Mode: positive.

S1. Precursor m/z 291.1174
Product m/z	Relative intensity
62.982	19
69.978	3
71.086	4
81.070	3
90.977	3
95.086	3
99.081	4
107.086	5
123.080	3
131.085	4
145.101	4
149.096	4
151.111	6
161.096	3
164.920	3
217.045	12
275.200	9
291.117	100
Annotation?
Small ions: 161.096 C11H13O+, 131.085 C10H11+, 123.080 C8H11O+, 107.086 C8H11+, 99.081 C6H11O+, 95.086 C7H11+, 81.070 C6H9+, 71.086 C5H11+. Retention 4.5 min.

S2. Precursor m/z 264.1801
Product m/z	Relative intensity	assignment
57.071	10	C4H9+
71.013	16	C3H3O2+ (loss of C9H23NO3)
89.024	100	C3H5O3+ (loss of C9H21NO2)
90.027	4
128.953	20
135.080	10	C9H11O+ (loss of C3H15NO4)
145.086	24	C7H13O3+ (loss of C5H13NO2)
187.112	6
247.133	7
247.154	4	C12H23O5+ (loss of NH3)
Best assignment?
Likely dibutyl (s)-malate, CCCCOC(=O)CC(O)C(=O)OCCCC (C12H22O5, [M+NH4]+). Confidence 0.72. Retention 4.5 min.
Ranked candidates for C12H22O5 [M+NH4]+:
  0.72 dibutyl (s)-malate, CCCCOC(=O)CC(O)C(=O)OCCCC
  0.28 none of these

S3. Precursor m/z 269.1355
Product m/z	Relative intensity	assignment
57.071	5	C4H9+
60.045	3
69.070	5	C5H9+
71.086	3	C5H11+ (loss of C7H11NaO5)
80.948	11
81.070	4	C6H9+ (loss of C6H13NaO5)
83.086	5	C6H11+ (loss of C6H11NaO5)
95.086	7	C7H11+ (loss of C5H11NaO5)
97.102	5	C7H13+ (loss of C5H9NaO5)
109.101	4	C8H13+ (loss of C4H9NaO5)
111.117	4	C8H15+ (loss of C4H7NaO5)
121.833	3
135.003	7
161.096	3	C11H13O+ (loss of CH9NaO4)
226.253	8
244.045	3
244.928	3
269.136	100	C12H22NaO5+ (precursor)
Best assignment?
C12H22NaO5+; most likely C12H22O5 as [M+Na]+. No structure assigned. This ion alone may not settle the call. Confidence 0.75. Retention 4.5 min.

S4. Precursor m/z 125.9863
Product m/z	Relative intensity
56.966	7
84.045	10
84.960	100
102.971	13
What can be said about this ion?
Likely calcium adduct ion: CaC3H4NO2+. Confidence 0.65. Retention 4.3 min.

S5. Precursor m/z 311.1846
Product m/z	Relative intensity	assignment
57.071	20	C4H9+
67.055	9	C5H7+
81.070	10	C6H9+
93.070	12	C7H9+
95.086	13	C7H11+
107.086	10	C8H11+
109.101	12	C8H13+
133.101	9	C10H13+ (loss of C7H14O5)
139.112	8	C9H15O+ (loss of C8H12O4)
153.054	8	C8H9O3+ (loss of C9H18O2)
209.117	100	C12H17O3+ (loss of C5H10O2)
210.120	14
237.112	87	C13H17O4+ (loss of C4H10O)
238.115	9
255.122	14	C13H19O5+ (loss of C4H8)
275.200	8
277.216	18
293.211	23
What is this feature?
C17H27O5+; most likely C17H26O5 as [M+H]+. No structure assigned. Confidence 0.87. Retention 4.5 min.

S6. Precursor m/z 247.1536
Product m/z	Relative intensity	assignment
57.071	19	C4H9+ (loss of C8H14O5)
71.013	26	C3H3O2+ (loss of C9H20O3)
89.024	100	C3H5O3+ (loss of C9H18O2)
90.027	4
124.087	49
145.086	7	C7H13O3+ (loss of C5H10O2)
Best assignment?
[M+H]+ of C12H22O5; best candidate, uncertain: dibutyl (s)-malate, CCCCOC(=O)CC(O)C(=O)OCCCC. Class: Hydroxy acids and derivatives. Confidence 0.67. Retention 4.5 min.
Ranked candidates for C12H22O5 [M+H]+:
  0.67 dibutyl (s)-malate, CCCCOC(=O)CC(O)C(=O)OCCCC
  0.33 none of these

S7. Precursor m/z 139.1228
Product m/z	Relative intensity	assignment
56.966	19
70.066	10	C4H8N+ (loss of C4H7N)
72.081	7	C4H10N+ (loss of C4H5N)
72.938	5
74.097	53	C4H12N+ (loss of C4H3N)
81.070	3	C6H9+ (loss of C2H6N2)
95.086	4	C7H11+ (loss of CH4N2)
96.081	5	C6H10N+ (loss of C2H5N)
97.065	4
97.076	13	C5H9N2+ (loss of C3H6)
98.097	12	C6H12N+ (loss of C2H3N)
111.092	9	C6H11N2+ (loss of C2H4)
111.969	6
113.964	13
116.972	7
124.112	5
125.107	3	C7H13N2+ (loss of CH2)
139.123	100	C8H15N2+ (precursor)
Annotation?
Ion formula probably C8H15N2+. This spectrum alone may not be enough to confirm it. Confidence 0.73. Retention 4.5 min.

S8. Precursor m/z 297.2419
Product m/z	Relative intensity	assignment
55.055	26	C4H7+
57.071	34	C4H9+
67.055	77	C5H7+
69.070	50	C5H9+
71.086	20	C5H11+
81.070	100	C6H9+
83.086	59	C6H11+
93.070	24	C7H9+
95.086	89	C7H11+
97.102	42	C7H13+
107.086	23	C8H11+ (loss of C10H22O3)
109.101	53	C8H13+ (loss of C10H20O3)
121.101	32	C9H13+ (loss of C9H20O3)
123.117	30	C9H15+ (loss of C9H18O3)
135.117	30	C10H15+ (loss of C8H18O3)
137.132	22	C10H17+ (loss of C8H16O3)
147.117	25	C11H15+ (loss of C7H18O3)
279.232	53	C18H31O2+ (loss of H2O)
Identity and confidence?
Tentatively the lipid FA 18:1;O2 (C18H34O4, [M+H-H2O]+). Confidence 0.54. Retention 4.4 min.

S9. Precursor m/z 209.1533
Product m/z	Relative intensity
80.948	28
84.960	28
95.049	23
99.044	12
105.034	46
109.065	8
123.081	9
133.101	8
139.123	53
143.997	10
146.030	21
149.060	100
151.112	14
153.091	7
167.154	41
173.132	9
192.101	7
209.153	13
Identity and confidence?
Ion formula probably C13H21O2+. Much of the strong signal is not assigned to this ion. Retention 4.2 min.

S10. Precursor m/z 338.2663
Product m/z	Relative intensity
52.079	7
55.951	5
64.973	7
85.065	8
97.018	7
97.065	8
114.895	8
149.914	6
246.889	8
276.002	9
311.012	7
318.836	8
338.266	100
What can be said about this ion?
The ion is C18H37NNaO3+. This ion alone may not settle the call. Retention 4.4 min.

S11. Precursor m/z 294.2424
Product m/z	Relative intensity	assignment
67.055	25	C5H7+
69.071	22	C5H9+
71.086	27	C5H11+
80.948	16
81.070	35	C6H9+
85.065	17	C5H9O+
90.977	100
93.070	22	C7H9+
95.086	33	C7H11+ (loss of C11H21NO2)
99.081	17	C6H11O+ (loss of C12H21NO)
107.086	20	C8H11+ (loss of C10H21NO2)
121.101	26	C9H13+ (loss of C9H19NO2)
133.101	18	C10H13+ (loss of C8H19NO2)
135.117	18	C10H15+ (loss of C8H17NO2)
147.117	17	C11H15+ (loss of C7H17NO2)
151.112	15	C10H15O+ (loss of C8H17NO)
158.964	37
277.216	41	C18H29O2+ (loss of NH3)
Identity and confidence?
Ion formula probably C18H32NO2+. Confidence 0.59. Retention 4.2 min.

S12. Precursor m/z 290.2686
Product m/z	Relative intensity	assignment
56.050	4	C3H6N+
58.066	6	C3H8N+
74.061	7	C3H8NO+
81.070	2	C6H9+
88.076	5	C4H10NO+
97.004	2
118.087	4	C5H12NO2+ (loss of C11H24O)
122.081	4	C4H12NO3+ (loss of C12H24)
163.112	2
164.920	3
169.085	2
175.112	2
199.211	2
242.247	35	C15H32NO+ (loss of CH4O2)
242.826	2
243.251	3
272.258	4	C16H34NO2+ (loss of H2O)
290.268	100	C16H36NO3+ (precursor)
Identity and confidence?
C16H36NO3+; most likely C16H35NO3 as [M+H]+. No structure assigned. Class: Organonitrogen compounds. Confidence 0.87. Retention 4.3 min.
Ranked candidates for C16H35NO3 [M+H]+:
  0.49 N,N-bis(2-hydroxyethyl)dodecan-1-amine oxide, CCCCCCCCCCCC[N+]([O-])(CCO)CCO
  0.51 none of these

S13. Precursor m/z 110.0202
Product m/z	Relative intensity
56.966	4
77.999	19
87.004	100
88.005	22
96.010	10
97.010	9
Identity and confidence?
Likely magnesium adduct ion: MgC2H4N3O+. This scan alone may not settle the call. Confidence 0.89. Retention 4.5 min.

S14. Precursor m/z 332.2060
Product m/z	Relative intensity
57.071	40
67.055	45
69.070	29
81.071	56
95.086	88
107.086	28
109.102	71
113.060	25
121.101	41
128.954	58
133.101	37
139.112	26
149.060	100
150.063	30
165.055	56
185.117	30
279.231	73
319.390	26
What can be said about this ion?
Small ions: 139.112 C9H15O+, 133.101 C10H13+, 121.101 C9H13+, 113.060 C6H9O2+, 109.102 C8H13+, 107.086 C8H11+, 95.086 C7H11+. Retention 4.3 min.

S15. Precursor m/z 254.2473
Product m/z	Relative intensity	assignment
55.055	18	C4H7+ (loss of C12H25NO)
57.071	19	C4H9+ (loss of C12H23NO)
60.045	23	C2H6NO+ (loss of C14H26)
69.070	44	C5H9+ (loss of C11H23NO)
81.070	15	C6H9+ (loss of C10H23NO)
83.086	27	C6H11+ (loss of C10H21NO)
91.888	13
93.070	10	C7H9+ (loss of C9H23NO)
95.086	19	C7H11+ (loss of C9H21NO)
97.065	10	C6H9O+ (loss of C10H23N)
97.101	24	C7H13+ (loss of C9H19NO)
111.117	18	C8H15+ (loss of C8H17NO)
121.101	21	C9H13+ (loss of C7H19NO)
125.133	10	C9H17+ (loss of C7H15NO)
128.953	11
135.117	16	C10H15+ (loss of C6H17NO)
212.237	44	C14H30N+ (loss of C2H2O)
254.247	100	C16H32NO+ (precursor)
Best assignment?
C16H32NO+; most likely C16H31NO as [M+H]+. No structure assigned. Confidence 0.86. Retention 4.4 min.
Ranked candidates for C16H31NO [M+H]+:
  0.22 N-[(E)-tetradec-2-enyl]acetamide, CCCCCCCCCCCC=CCNC(C)=O
  0.78 none of these

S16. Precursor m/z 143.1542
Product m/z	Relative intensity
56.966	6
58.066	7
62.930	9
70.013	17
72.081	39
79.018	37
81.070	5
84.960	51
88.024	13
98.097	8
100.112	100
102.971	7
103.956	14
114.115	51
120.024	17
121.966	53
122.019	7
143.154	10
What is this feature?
C8H19N2+; most likely C8H18N2 as [M+H]+. No structure assigned. Much of the strong signal is not assigned to this ion. Retention 4.4 min.

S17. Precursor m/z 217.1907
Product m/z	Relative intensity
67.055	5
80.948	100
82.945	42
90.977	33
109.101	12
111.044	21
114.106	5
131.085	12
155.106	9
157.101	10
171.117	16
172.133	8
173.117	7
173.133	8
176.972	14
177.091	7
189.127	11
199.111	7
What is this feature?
Ion formula probably C11H25N2O2+. This ion alone may not settle the call. Much of the strong signal is not assigned to this ion. Retention 4.4 min.

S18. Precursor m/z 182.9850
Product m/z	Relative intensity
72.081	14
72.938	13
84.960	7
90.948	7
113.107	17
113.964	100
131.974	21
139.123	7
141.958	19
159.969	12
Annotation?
Reads as inorganic or metal-containing ion. Confidence 0.80. Retention 4.3 min.

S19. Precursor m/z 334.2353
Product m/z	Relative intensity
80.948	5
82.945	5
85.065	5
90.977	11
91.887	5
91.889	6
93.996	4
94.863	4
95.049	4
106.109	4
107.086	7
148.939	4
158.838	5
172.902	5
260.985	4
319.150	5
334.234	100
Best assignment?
Ion formula probably C18H33NNaO3+. This scan alone may not settle the call. Retention 4.2 min.

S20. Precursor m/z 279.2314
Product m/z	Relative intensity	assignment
57.071	13	C4H9+
67.055	64	C5H7+
69.071	13	C5H9+
80.948	88
81.070	97	C6H9+ (loss of C12H22O2)
82.945	36
90.977	27
93.070	20	C7H9+ (loss of C11H22O2)
95.086	100	C7H11+ (loss of C11H20O2)
105.070	15	C8H9+ (loss of C10H22O2)
109.101	39	C8H13+ (loss of C10H18O2)
121.101	23	C9H13+ (loss of C9H18O2)
123.117	40	C9H15+ (loss of C9H16O2)
137.132	20	C10H17+ (loss of C8H14O2)
149.023	19
164.930	29
219.057	41
279.231	28	C18H31O2+ (precursor)
Best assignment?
Tentatively the lipid FA 18:2;O (C18H32O3, [M+H-H2O]+). Confidence 0.54. Retention 4.4 min.

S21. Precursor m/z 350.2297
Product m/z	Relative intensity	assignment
90.977	7
91.889	4
113.060	100	C6H9O2+
114.063	56
115.064	6
194.115	7	C9H17NNaO2+ (loss of C9H16O2)
267.158	5
333.204	6	C18H30NaO4+ (loss of NH3)
350.230	27	C18H33NNaO4+ (precursor)
What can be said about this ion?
Ion formula probably C18H33NNaO4+. This scan alone may not settle the call. Confidence 0.83. Retention 4.3 min.

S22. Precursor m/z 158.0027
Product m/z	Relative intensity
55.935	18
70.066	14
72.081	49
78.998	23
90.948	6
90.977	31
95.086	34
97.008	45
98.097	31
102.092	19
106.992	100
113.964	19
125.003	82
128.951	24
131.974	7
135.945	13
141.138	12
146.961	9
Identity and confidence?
Unassigned. Retention 4.5 min.

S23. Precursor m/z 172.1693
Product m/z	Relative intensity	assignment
57.071	5	C4H9+ (loss of C6H13NO)
67.055	55	C5H7+ (loss of C5H15NO)
72.081	5	C4H10N+ (loss of C6H12O)
81.070	5	C6H9+ (loss of C4H13NO)
86.097	12	C5H12N+ (loss of C5H10O)
88.076	17	C4H10NO+ (loss of C6H12)
95.086	8	C7H11+ (loss of C3H11NO)
100.112	68	C6H14N+ (loss of C4H8O)
101.116	6
102.092	8	C5H12NO+ (loss of C5H10)
109.101	100	C8H13+ (loss of C2H9NO)
110.105	10
119.086	8
128.143	11	C8H18N+ (loss of C2H4O)
137.096	7
142.146	10
155.106	18
172.169	75	C10H22NO+ (precursor)
What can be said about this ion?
C10H22NO+; most likely C10H21NO as [M+H]+. No structure assigned. Confidence 0.81. Retention 4.5 min.

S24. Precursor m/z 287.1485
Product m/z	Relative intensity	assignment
69.034	6	C4H5O+
90.977	50
113.060	100	C6H9O2+ (loss of C8H14O4)
114.063	7
116.071	4
220.934	14
Identity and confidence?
Likely C=C(C)C(=O)OCCOCCOCCOC(=O)C(=C)C (C14H22O6, [M+H]+). Confidence 0.71. Retention 4.3 min.
Ranked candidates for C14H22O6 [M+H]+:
  0.71 C=C(C)C(=O)OCCOCCOCCOC(=O)C(=C)C
  0.29 none of these

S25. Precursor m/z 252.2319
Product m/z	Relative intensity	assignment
55.055	38	C4H7+ (loss of C12H23NO)
60.045	39	C2H6NO+ (loss of C14H24)
67.055	44	C5H7+ (loss of C11H23NO)
69.071	91	C5H9+ (loss of C11H21NO)
80.948	41
81.070	60	C6H9+ (loss of C10H21NO)
83.086	84	C6H11+ (loss of C10H19NO)
93.070	33	C7H9+ (loss of C9H21NO)
95.086	100	C7H11+ (loss of C9H19NO)
97.102	36	C7H13+ (loss of C9H17NO)
107.086	26	C8H11+ (loss of C8H19NO)
109.101	49	C8H13+ (loss of C8H17NO)
111.117	24	C8H15+ (loss of C8H15NO)
119.085	27	C9H11+ (loss of C7H19NO)
121.101	50	C9H13+ (loss of C7H17NO)
135.117	32	C10H15+ (loss of C6H15NO)
201.163	39
212.237	62
What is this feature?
C16H30NO+; most likely C16H29NO as [M+H]+. No structure assigned. Confidence 0.77. Retention 4.5 min.

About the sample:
Organism or sample type: Homo sapiens
Mass spectrometer: Q Exactive
Study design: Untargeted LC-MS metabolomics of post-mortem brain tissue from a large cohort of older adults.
Material: brain tissue
Data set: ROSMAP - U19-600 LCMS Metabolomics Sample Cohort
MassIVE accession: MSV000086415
